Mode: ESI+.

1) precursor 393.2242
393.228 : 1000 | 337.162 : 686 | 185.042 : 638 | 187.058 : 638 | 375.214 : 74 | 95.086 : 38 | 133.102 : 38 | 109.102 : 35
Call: Mass differences fit H2O to 375.214, C4H8 to 337.162. Fragments with one fitting formula: 133.102 C10H13+, 109.102 C8H13+, 95.086 C7H11+. Candidate ion formulas, none certain: C20H34NaO6+ 0.18. Observed at 1110 s.

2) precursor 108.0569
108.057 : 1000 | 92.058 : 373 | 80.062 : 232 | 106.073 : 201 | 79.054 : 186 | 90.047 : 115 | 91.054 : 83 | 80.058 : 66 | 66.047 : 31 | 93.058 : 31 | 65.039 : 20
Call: Mass differences fit H2O to 90.047, CO to 80.062. Fragments with one fitting formula: 91.054 C7H7+, 79.054 C6H7+, 65.039 C5H5+. Commonly read as 91.054 (benzyl or tropylium), though other structures fit. Observed at 1119 s.

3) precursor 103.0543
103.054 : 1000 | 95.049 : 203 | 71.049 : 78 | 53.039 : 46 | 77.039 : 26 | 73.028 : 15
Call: The ion is C8H7+. Observed at 1119 s.

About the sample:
Instrument: Q Exactive HF
Preparation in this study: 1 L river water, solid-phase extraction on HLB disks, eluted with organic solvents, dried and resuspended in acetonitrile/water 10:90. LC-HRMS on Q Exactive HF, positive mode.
Run details: setting: river, Luxembourg monitoring; material: river surface water; extract: solid-phase extraction (HLB disk), acetonitrile/water 10:90; method: LC-HRMS Q Exactive HF, positive mode
Study: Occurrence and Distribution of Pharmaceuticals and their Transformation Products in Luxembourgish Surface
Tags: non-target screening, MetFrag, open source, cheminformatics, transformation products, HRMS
